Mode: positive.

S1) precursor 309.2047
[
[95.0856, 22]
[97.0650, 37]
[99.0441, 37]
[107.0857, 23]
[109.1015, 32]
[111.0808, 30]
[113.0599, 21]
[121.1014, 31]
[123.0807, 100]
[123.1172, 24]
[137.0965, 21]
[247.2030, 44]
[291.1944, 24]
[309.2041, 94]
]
Precursor loses H2O to 291.1944. Fragments with one fitting formula: 137.0965 C9H13O+, 123.1172 C9H15+, 113.0599 C6H9O2+, 111.0808 C7H11O+, 109.1015 C8H13+, 107.0857 C8H11+, 99.0441 C5H7O2+, 97.0650 C6H9O+, 95.0856 C7H11+. tR 4.3 min.

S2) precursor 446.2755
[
[95.0857, 43] (C7H11+)
[97.0649, 100] (C6H9O+)
[99.0441, 73] (C5H7O2+)
[99.0806, 19] (C6H11O+)
[101.0600, 24] (C5H9O2+)
[109.1014, 21] (C8H13+)
[111.0808, 37] (C7H11O+)
[113.0598, 34] (C6H9O2+)
[115.0756, 40] (C6H11O2+)
[121.1016, 32]
[123.0807, 82]
[123.1171, 21] (C9H15+)
[137.0966, 22] (C9H13O+)
[157.0860, 19] (C8H13O3+)
]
Ion C22H40NO8+, likely [M+NH4]+ of C22H36O8; structure open. tR 4.3 min.

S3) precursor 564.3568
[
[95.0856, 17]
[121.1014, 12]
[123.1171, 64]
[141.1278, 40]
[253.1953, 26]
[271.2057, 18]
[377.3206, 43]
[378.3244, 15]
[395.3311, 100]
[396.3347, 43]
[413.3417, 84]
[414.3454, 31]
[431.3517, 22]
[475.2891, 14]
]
Ion C28H54NO8S+, likely [M+NH4]+ of C28H50O8S; structure open. tR 4.3 min.

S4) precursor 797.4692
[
[85.0286, 31] (C4H5O2+)
[95.0856, 41] (C7H11+)
[97.0285, 21] (C5H5O2+)
[109.1014, 40] (C8H13+)
[135.1171, 20] (C10H15+)
[141.0186, 100] (C6H5O4+)
[145.0500, 24] (C6H9O4+)
[149.1326, 25] (C11H17+)
[161.1326, 21] (C12H17+)
[163.1483, 24] (C12H19+)
[177.1640, 21] (C13H21+)
[203.1799, 40] (C15H23+)
[423.3624, 39] (C30H47O+)
[441.3728, 26] (C30H49O2+)
]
Tentatively Soyasaponin III, CC1(C)CC(O)C2(C)CCC3(C)C(=CCC4C5(C)CCC(OC6OC(C(=O)O)C(O)C(O)C6OC6OC(CO)C(O)C(O)C6O)C(C)(CO)C5CCC43C)C2C1 or a related isomer (C42H68O14, [M+H]+). tR 4.3 min.
Ranked candidates for C42H68O14 [M+H]+: Soyasaponin III, CC1(C)CC(O)C2(C)CCC3(C)C(=CCC4C5(C)CCC(OC6OC(C(=O)O)C(O)C(O)C6OC6OC(CO)C(O)C(O)C6O)C(C)(CO)C5CCC43C)C2C1, p=0.29 | other, p=0.71

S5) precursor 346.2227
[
[59.0496, 29] (C3H7O+)
[67.0547, 26] (C5H7+)
[69.0703, 28] (C5H9+)
[81.0702, 27] (C6H9+)
[95.0856, 51] (C7H11+)
[97.0649, 98] (C6H9O+)
[99.0442, 55] (C5H7O2+)
[101.0598, 30] (C5H9O2+)
[109.1014, 47] (C8H13+)
[111.0806, 54] (C7H11O+)
[113.0599, 100] (C6H9O2+)
[121.1014, 29]
[123.0807, 70]
[279.2322, 24]
]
Ion C17H32NO6+, likely [M+NH4]+ of C17H28O6; structure open. tR 4.4 min.

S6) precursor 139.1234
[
[56.9653, 3]
[70.0655, 7] (C4H8N+ loss of C4H7N)
[74.0967, 12] (C4H12N+ loss of C4H3N)
[95.0855, 4] (C7H11+ loss of CH4N2)
[97.0650, 7]
[97.0762, 4] (C5H9N2+ loss of C3H6)
[98.0966, 8] (C6H12N+ loss of C2H3N)
[111.0919, 5] (C6H11N2+ loss of C2H4)
[111.9686, 3]
[113.9639, 4]
[116.9721, 6]
[121.1014, 9]
[123.0807, 3]
[139.1234, 100] (precursor)
]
Best ion formula, uncertain: C8H15N2+. The call may need more than this one scan. tR 4.4 min.

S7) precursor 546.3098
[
[95.0856, 21] (C7H11+)
[97.0649, 37] (C6H9O+)
[99.0441, 29] (C5H7O2+)
[109.1013, 22] (C8H13+)
[121.1015, 16]
[123.0805, 37]
[135.1171, 13] (C10H15+)
[395.2953, 48]
[396.2980, 14]
[397.3100, 29]
[413.3051, 100]
[414.3081, 24]
[415.3207, 15]
[466.3523, 29] (C27H48NO5+ loss of SO3)
]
Best ion formula, uncertain: C27H48NO8S+. tR 4.4 min.

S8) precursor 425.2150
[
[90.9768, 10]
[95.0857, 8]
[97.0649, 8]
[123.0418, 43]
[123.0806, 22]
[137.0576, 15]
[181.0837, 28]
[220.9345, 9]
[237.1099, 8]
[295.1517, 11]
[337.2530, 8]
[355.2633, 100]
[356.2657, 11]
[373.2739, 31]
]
Best ion formula, uncertain: C20H34NaO8+. A better scan would help confirm this. Much of the strong signal is not assigned to this ion. tR 4.4 min.

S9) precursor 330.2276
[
[69.0703, 34] (C5H9+)
[81.0701, 37] (C6H9+)
[85.1014, 34] (C6H13+)
[95.0856, 84] (C7H11+)
[97.0649, 50] (C6H9O+)
[109.1014, 50] (C8H13+)
[113.0963, 49] (C7H13O+)
[121.1014, 82]
[123.0807, 60]
[123.1172, 38] (C9H15+)
[137.0966, 44] (C9H13O+ loss of C8H19NO4)
[139.1122, 44] (C9H15O+ loss of C8H17NO4)
[277.2163, 69]
[295.2270, 100]
]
Ion C17H32NO5+, likely [M+NH4]+ of C17H28O5; structure open. A better scan would help confirm this. tR 4.4 min.

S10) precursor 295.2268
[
[69.0702, 29] (C5H9+)
[90.9767, 100]
[95.0856, 55] (C7H11+)
[97.0648, 42] (C6H9O+ loss of C12H22O2)
[107.0857, 34] (C8H11+ loss of C10H20O3)
[109.1014, 63] (C8H13+ loss of C10H18O3)
[121.1015, 48]
[123.0806, 76]
[123.1171, 38] (C9H15+ loss of C9H16O3)
[137.0964, 44] (C9H13O+ loss of C9H18O2)
[149.1325, 44] (C11H17+ loss of C7H14O3)
[158.9642, 29]
[277.2160, 50] (C18H29O2+ loss of H2O)
[295.2266, 60] (precursor)
]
The ion is C18H31O3+. tR 4.4 min.

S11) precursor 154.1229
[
[67.0546, 5] (C5H7+ loss of C4H9NO)
[69.0702, 3] (C5H9+ loss of C4H7NO)
[72.9374, 6]
[95.0492, 4] (C6H7O+ loss of C3H9N)
[95.0856, 21] (C7H11+ loss of C2H5NO)
[97.0649, 10] (C6H9O+ loss of C3H7N)
[109.1014, 10] (C8H13+ loss of CH3NO)
[111.0806, 4] (C7H11O+ loss of C2H5N)
[113.1073, 3]
[113.9639, 13]
[114.0551, 3]
[126.0553, 3]
[137.0965, 5] (C9H13O+ loss of NH3)
[154.1228, 100] (precursor)
]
Best ion formula, uncertain: C9H16NO+. tR 4.4 min.

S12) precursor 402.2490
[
[95.0856, 42] (C7H11+)
[97.0649, 85] (C6H9O+)
[99.0441, 93] (C5H7O2+)
[99.0806, 26] (C6H11O+)
[101.0598, 36] (C5H9O2+)
[107.0858, 23] (C8H11+)
[109.0650, 24] (C7H9O+)
[109.1013, 26] (C8H13+)
[111.0807, 38] (C7H11O+)
[113.0599, 62] (C6H9O2+)
[121.1015, 43]
[123.0806, 100]
[137.0965, 27] (C9H13O+)
[141.0915, 28] (C8H13O2+)
]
Best ion formula, uncertain: C20H36NO7+. tR 4.5 min.

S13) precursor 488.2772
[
[69.0702, 8] (C5H9+)
[70.0654, 20] (C4H8N+)
[86.0965, 100] (C5H12N+)
[95.0855, 8] (C7H11+)
[97.0648, 17] (C6H9O+)
[99.0441, 10] (C5H7O2+)
[101.0598, 7] (C5H9O2+)
[111.0807, 7] (C7H11O+)
[113.0599, 7] (C6H9O2+)
[116.0708, 96] (C5H10NO2+)
[121.1014, 7]
[123.0806, 21]
[123.1169, 6] (C9H15+)
[137.0968, 6] (C9H13O+)
]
Best ion formula, uncertain: C26H38N3O6+. Likely class: Carboxylic acids and derivatives. A better scan would help confirm this. tR 4.5 min.

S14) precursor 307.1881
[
[67.0545, 6] (C5H7+)
[81.0700, 7] (C6H9+)
[90.9767, 13]
[95.0856, 6] (C7H11+)
[97.0650, 11] (C6H9O+)
[109.1012, 7] (C8H13+ loss of C8H15NaO4)
[111.0441, 6] (C6H7O2+ loss of C10H21NaO2)
[113.0598, 5] (C6H9O2+ loss of C10H19NaO2)
[121.1013, 15]
[123.0806, 16]
[123.1173, 6] (C9H15+ loss of C7H13NaO4)
[163.1119, 6] (C11H15O+ loss of C5H13NaO3)
[247.1669, 9] (C14H24NaO2+ loss of C2H4O2)
[307.1881, 100] (precursor)
]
Best ion formula, uncertain: C16H28NaO4+. tR 4.5 min.

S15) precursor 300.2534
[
[69.0702, 30] (C5H9+)
[89.0598, 32]
[95.0856, 21] (C7H11+)
[97.0649, 18] (C6H9O+)
[107.0857, 19] (C8H11+ loss of C9H23NO3)
[109.1014, 100] (C8H13+ loss of C9H21NO3)
[123.1171, 17] (C9H15+ loss of C8H19NO3)
[127.1120, 30] (C8H15O+ loss of C9H19NO2)
[133.0863, 20]
[149.1328, 21] (C11H17+ loss of C6H17NO3)
[155.1068, 23] (C9H15O2+ loss of C8H19NO)
[221.1901, 25] (C15H25O+ loss of C2H9NO2)
[267.1956, 41]
[285.2060, 18]
]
Ion C17H34NO3+, likely [M+NH4]+ of C17H30O3; structure open. tR 4.5 min.

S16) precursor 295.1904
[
[67.0546, 37] (C5H7+)
[81.0701, 52] (C6H9+)
[90.9767, 94]
[95.0856, 80] (C7H11+)
[97.0649, 40] (C6H9O+ loss of C11H18O3)
[99.0441, 38] (C5H7O2+ loss of C12H20O2)
[107.0858, 31] (C8H11+ loss of C9H16O4)
[109.1014, 80] (C8H13+ loss of C9H14O4)
[119.0858, 26] (C9H11+ loss of C8H16O4)
[121.1014, 39]
[123.0807, 100]
[123.1171, 26] (C9H15+ loss of C8H12O4)
[137.0965, 29] (C9H13O+ loss of C8H14O3)
[158.9641, 32]
]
Best ion formula, uncertain: C17H27O4+. tR 4.6 min.

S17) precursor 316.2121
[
[67.0546, 54] (C5H7+)
[69.0702, 25] (C5H9+)
[81.0700, 100] (C6H9+)
[83.0857, 25] (C6H11+)
[93.0700, 19] (C7H9+)
[95.0856, 89] (C7H11+)
[97.0649, 20] (C6H9O+)
[107.0857, 21] (C8H11+)
[109.1014, 65] (C8H13+)
[121.1014, 31]
[123.1170, 34] (C9H15+ loss of C7H15NO5)
[135.1171, 20] (C10H15+ loss of C6H15NO5)
[261.2214, 18]
[279.2318, 31]
]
Ion C16H30NO5+, likely [M+NH4]+ of C16H26O5; structure open. tR 4.6 min.

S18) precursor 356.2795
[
[60.0448, 26] (C2H6NO+)
[67.0546, 10] (C5H7+)
[81.0700, 18] (C6H9+)
[83.0856, 10] (C6H11+)
[84.0809, 12] (C5H10N+)
[85.0285, 17] (C4H5O2+)
[90.9767, 24]
[95.0856, 26] (C7H11+)
[109.1013, 23] (C8H13+)
[121.1014, 14]
[123.0806, 10]
[123.1169, 12] (C9H15+)
[220.9347, 15]
[356.2796, 100] (precursor)
]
Ion C20H38NO4+, likely [M+H]+ of C20H37NO4; structure open. tR 4.6 min.

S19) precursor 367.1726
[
[95.0855, 11] (C7H11+)
[97.0650, 22] (C6H9O+)
[99.0442, 12] (C5H7O2+)
[109.1012, 10] (C8H13+)
[111.0805, 11] (C7H11O+)
[113.0599, 13] (C6H9O2+)
[121.0626, 53] (C6H10NaO+)
[123.0419, 100] (C5H8NaO2+)
[123.0807, 40]
[137.0576, 42] (C6H10NaO2+)
[137.0966, 12] (C9H13O+)
[164.0811, 18]
[165.0524, 13] (C7H10NaO3+)
[237.1096, 36] (C11H18NaO4+ loss of C6H10O3)
]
Ion C17H28NaO7+, likely [M+Na]+ of C17H28O7; structure open. tR 4.6 min.

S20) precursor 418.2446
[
[55.0547, 28] (C4H7+)
[74.0967, 76]
[95.0855, 42] (C7H11+)
[97.0649, 100] (C6H9O+)
[99.0441, 94] (C5H7O2+)
[99.0805, 23] (C6H11O+)
[101.0599, 43] (C5H9O2+)
[109.1015, 28] (C8H13+)
[111.0442, 32] (C6H7O2+)
[111.0806, 30] (C7H11O+)
[113.0599, 52] (C6H9O2+)
[123.0806, 44]
[123.1170, 22] (C9H15+)
[359.2168, 25]
]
Best ion formula, uncertain: C20H36NO8+. tR 4.6 min.

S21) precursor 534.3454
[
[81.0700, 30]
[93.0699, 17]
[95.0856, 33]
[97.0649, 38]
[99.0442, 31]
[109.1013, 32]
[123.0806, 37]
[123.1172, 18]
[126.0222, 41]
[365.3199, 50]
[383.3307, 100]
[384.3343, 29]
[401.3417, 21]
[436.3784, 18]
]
Fragments with one fitting formula: 123.1172 C9H15+, 109.1013 C8H13+, 99.0442 C5H7O2+, 97.0649 C6H9O+, 95.0856 C7H11+, 93.0699 C7H9+, 81.0700 C6H9+. tR 4.6 min.

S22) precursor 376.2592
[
[57.0704, 11] (C4H9+)
[99.0441, 1] (C5H7O2+)
[126.0551, 1] (C6H8NO2+)
[209.1287, 8] (C11H17N2O2+ loss of C10H17NO)
[218.1288, 2] (C12H16N3O+ loss of C9H18O2)
[219.1130, 1] (C12H15N2O2+ loss of C9H19NO)
[275.1753, 3] (C16H23N2O2+ loss of C5H11NO)
[292.2018, 6] (C16H26N3O2+ loss of C5H8O)
[293.1862, 8] (C16H25N2O3+ loss of C5H9N)
[294.1897, 2]
[302.1863, 16] (C17H24N3O2+ loss of C4H10O)
[303.1896, 3]
[358.2488, 2] (C21H32N3O2+ loss of H2O)
[376.2595, 100] (precursor)
]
Likely CC(C)(C)C(=O)Nc1cc(NC(=O)C(C)(C)C)cc(NC(=O)C(C)(C)C)c1 (C21H33N3O3, [M+H]+). tR 4.6 min.
Ranked candidates for C21H33N3O3 [M+H]+: CC(C)(C)C(=O)Nc1cc(NC(=O)C(C)(C)C)cc(NC(=O)C(C)(C)C)c1, p=0.75 | other, p=0.25

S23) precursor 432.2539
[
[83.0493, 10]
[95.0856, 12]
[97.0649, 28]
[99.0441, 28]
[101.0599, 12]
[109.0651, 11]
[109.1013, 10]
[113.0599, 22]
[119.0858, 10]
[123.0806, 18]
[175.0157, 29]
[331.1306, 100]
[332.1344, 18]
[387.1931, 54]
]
Fragments with one fitting formula: 119.0858 C9H11+, 113.0599 C6H9O2+, 109.1013 C8H13+, 109.0651 C7H9O+, 101.0599 C5H9O2+, 97.0649 C6H9O+, 95.0856 C7H11+, 83.0493 C5H7O+. tR 4.7 min.

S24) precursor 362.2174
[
[55.0548, 20] (C4H7+)
[57.0340, 21] (C3H5O+)
[59.0496, 23] (C3H7O+)
[69.0702, 34] (C5H9+)
[90.9767, 100]
[95.0856, 16] (C7H11+)
[97.0649, 68] (C6H9O+)
[99.0441, 74] (C5H7O2+)
[101.0599, 38] (C5H9O2+)
[111.0806, 33] (C7H11O+)
[113.0599, 39] (C6H9O2+)
[123.0807, 29]
[158.9642, 55]
[226.9517, 17]
]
Ion C17H32NO7+, likely [M+NH4]+ of C17H28O7; structure open. tR 4.7 min.

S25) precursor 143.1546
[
[62.9295, 9]
[72.0811, 43] (C4H10N+ loss of C4H9N)
[79.0181, 17]
[84.9598, 35]
[88.0233, 11]
[98.0965, 15] (C6H12N+ loss of C2H7N)
[100.1121, 100] (C6H14N+ loss of C2H5N)
[102.9703, 10]
[103.9557, 14]
[114.1154, 87]
[115.1188, 9]
[120.0238, 9]
[121.9664, 56]
[143.1546, 19] (precursor)
]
Ion C8H19N2+, likely [M+H]+ of C8H18N2; structure open. tR 4.7 min.

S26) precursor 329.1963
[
[69.0702, 44] (C5H9+)
[81.0700, 35] (C6H9+)
[95.0856, 65] (C7H11+)
[97.0649, 93] (C6H9O+)
[99.0442, 79] (C5H7O2+)
[107.0857, 37] (C8H11+)
[109.1013, 100] (C8H13+)
[113.0598, 69] (C6H9O2+)
[121.1013, 45]
[123.0805, 50]
[123.1171, 63] (C9H15+)
[135.1170, 54] (C10H15+ loss of C7H14O6)
[149.1328, 32] (C11H17+ loss of C6H12O6)
[295.2272, 45]
]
Best ion formula, uncertain: C17H29O6+. tR 4.7 min.

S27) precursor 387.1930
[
[57.0704, 7] (C4H9+)
[71.0494, 11] (C4H7O+)
[83.0493, 21] (C5H7O+)
[95.0856, 6] (C7H11+)
[97.0649, 9] (C6H9O+)
[99.0441, 8] (C5H7O2+)
[101.0598, 12] (C5H9O2+)
[123.0806, 14]
[175.0158, 71]
[231.0782, 13]
[275.0681, 16] (C13H11N2O5+ loss of C8H16)
[331.1306, 100] (C17H19N2O5+ loss of C4H8)
[332.1339, 21]
[387.1933, 14] (precursor)
]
Best ion formula, uncertain: C21H27N2O5+. tR 4.7 min.

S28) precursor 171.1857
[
[72.0447, 6]
[72.0811, 10] (C4H10N+ loss of C6H13N)
[83.0858, 4]
[86.0965, 6] (C5H12N+ loss of C5H11N)
[88.9527, 6]
[89.0710, 8]
[100.1121, 100] (C6H14N+ loss of C4H9N)
[101.1156, 6]
[111.0806, 5]
[113.1074, 14] (C6H13N2+ loss of C4H10)
[128.1436, 5] (C8H18N+ loss of C2H5N)
[142.1468, 54]
[143.1500, 5]
[171.1858, 13] (precursor)
]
Ion C10H23N2+, likely [M+H]+ of C10H22N2; structure open. tR 4.7 min.
Ranked candidates for C10H22N2 [M+H]+: N,N,N',N'-tetraethylethene-1,2-diamine, CCN(C=CN(CC)CC)CC, p=0.17 | other, p=0.83

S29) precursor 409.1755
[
[80.9479, 8]
[84.0808, 10] (C5H10N+)
[89.0597, 7]
[90.9767, 19]
[95.0857, 8] (C7H11+)
[97.0650, 6] (C6H9O+)
[99.0442, 6] (C5H7O2+)
[109.1013, 7] (C8H13+)
[123.0418, 12] (C5H8NaO2+)
[123.0807, 20]
[129.1025, 9] (C6H13N2O+)
[179.1050, 6] (C9H16NaO2+)
[181.0837, 9] (C8H14NaO3+)
[409.1754, 100] (precursor)
]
Best ion formula, uncertain: C21H26N2NaO5+. This ion alone may not settle the call. tR 4.7 min.

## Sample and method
Sample origin: Mus musculus
MS platform: Q Exactive
Study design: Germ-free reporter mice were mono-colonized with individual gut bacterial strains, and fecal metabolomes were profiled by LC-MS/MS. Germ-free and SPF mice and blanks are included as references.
Sample: material: feces; treatment: mono-colonized with Bacteroides uniformis
Study: Mono-Colonized GF Reporter Mice
Keywords: Germ-free, Mouse
Accession: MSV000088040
